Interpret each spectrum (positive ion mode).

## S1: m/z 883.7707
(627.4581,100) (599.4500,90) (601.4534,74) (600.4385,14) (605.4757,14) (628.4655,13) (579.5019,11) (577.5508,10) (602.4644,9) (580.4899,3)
The ion is C55H104NaO6+. This scan alone may not settle the call. Some main peaks are unassigned, so the spectrum may be mixed. tR 1715 s.

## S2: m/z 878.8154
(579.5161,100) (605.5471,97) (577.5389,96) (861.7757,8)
Ion formula probably C55H108NO6+. tR 1720 s.

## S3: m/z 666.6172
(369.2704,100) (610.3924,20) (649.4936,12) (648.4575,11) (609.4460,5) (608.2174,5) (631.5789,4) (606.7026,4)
The ion is C45H80NO2+. This scan alone may not settle the call. Some main peaks are unassigned, so the spectrum may be mixed. tR 1718 s.

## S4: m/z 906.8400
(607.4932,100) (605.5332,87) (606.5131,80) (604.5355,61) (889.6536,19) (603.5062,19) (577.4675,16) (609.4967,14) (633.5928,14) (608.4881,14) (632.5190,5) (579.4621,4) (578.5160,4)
Ion formula probably C57H110NO6+. The selected precursor is its M+2 isotope peak. tR 1723 s.

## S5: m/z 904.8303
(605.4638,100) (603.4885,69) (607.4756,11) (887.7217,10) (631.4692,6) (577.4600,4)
The ion is C57H110NO6+. This scan alone may not settle the call. Some main peaks are unassigned, so the spectrum may be mixed. tR 1720 s.

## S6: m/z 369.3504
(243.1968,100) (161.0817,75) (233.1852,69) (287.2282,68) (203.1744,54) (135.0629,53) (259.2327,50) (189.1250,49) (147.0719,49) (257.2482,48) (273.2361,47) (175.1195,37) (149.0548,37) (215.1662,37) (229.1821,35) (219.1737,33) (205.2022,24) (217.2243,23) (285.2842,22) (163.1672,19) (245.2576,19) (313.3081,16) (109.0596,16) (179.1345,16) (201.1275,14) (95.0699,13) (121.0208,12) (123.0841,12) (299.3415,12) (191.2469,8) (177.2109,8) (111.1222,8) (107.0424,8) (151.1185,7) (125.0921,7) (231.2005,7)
The ion is C27H45+. This scan alone may not settle the call. Some main peaks are unassigned, so the spectrum may be mixed. tR 1722 s.

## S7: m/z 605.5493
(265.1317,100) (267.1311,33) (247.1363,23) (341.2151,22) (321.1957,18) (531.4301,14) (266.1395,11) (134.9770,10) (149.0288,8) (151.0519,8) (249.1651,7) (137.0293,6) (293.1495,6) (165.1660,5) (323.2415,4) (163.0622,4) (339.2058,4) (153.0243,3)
The ion is C39H73O4+. This scan alone may not settle the call. Some main peaks are unassigned, so the spectrum may be mixed. tR 1715 s.

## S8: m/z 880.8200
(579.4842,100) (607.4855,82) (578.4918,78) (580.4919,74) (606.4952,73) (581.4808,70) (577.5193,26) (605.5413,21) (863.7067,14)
Ion formula probably C55H108NO6+. The selected precursor is its M+2 isotope peak. tR 1713 s.

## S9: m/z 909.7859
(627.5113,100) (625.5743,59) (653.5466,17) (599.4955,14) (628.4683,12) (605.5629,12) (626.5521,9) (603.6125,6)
The ion is C57H106NaO6+. This scan alone may not settle the call. tR 1711 s.

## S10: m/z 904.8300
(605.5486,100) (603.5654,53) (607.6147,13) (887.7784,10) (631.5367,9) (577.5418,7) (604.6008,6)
C57H110NO6+; most likely C57H106O6 as [M+NH4]+. No structure assigned. This scan alone may not settle the call. tR 1731 s.
Fragment ions: 604.6008 C40H78NO2+; 605.5486 C39H73O4+

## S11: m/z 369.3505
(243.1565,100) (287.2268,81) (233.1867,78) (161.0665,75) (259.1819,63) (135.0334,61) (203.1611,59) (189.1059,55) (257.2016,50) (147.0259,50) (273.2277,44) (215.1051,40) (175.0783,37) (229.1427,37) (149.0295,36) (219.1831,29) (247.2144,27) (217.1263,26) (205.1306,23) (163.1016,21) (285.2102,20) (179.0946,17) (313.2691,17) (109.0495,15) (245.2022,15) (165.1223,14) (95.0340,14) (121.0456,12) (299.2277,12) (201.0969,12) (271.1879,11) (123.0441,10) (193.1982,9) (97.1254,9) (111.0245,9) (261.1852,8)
Ion formula probably C27H45+. This scan alone may not settle the call. Some main peaks are unassigned, so the spectrum may be mixed. tR 1730 s.

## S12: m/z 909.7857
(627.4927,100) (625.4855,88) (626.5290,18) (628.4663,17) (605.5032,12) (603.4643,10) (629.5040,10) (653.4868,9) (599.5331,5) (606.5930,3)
The ion is C57H106NaO6+. This scan alone may not settle the call. tR 1720 s.

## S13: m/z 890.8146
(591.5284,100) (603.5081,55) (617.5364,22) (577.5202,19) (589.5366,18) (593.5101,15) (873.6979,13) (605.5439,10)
The ion is C56H108NO6+. Some main peaks are unassigned, so the spectrum may be mixed. tR 1706 s.

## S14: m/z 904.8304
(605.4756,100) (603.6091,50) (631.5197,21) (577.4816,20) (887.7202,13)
The ion is C57H110NO6+. Some main peaks are unassigned, so the spectrum may be mixed. tR 1710 s.

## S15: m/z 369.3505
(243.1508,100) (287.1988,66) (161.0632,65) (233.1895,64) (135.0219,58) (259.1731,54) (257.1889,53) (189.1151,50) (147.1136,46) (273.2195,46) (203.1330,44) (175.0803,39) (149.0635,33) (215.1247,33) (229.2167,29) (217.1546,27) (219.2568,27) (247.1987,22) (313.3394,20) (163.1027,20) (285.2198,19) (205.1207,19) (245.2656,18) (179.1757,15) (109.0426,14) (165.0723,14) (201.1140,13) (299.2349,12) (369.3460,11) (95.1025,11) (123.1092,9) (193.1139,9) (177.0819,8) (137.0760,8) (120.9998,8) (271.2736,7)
The ion is C27H45+. This scan alone may not settle the call. Some main peaks are unassigned, so the spectrum may be mixed. tR 1713 s.

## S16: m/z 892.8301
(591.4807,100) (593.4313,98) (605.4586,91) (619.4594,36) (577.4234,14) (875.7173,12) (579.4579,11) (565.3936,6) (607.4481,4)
Ion formula probably C56H110NO6+. Some main peaks are unassigned, so the spectrum may be mixed. tR 1729 s.

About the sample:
Mass spectrometer: LTQ Velos ETD
Method: LC-MS/MS lipidomics, positive mode
Run type: pooled QC
Data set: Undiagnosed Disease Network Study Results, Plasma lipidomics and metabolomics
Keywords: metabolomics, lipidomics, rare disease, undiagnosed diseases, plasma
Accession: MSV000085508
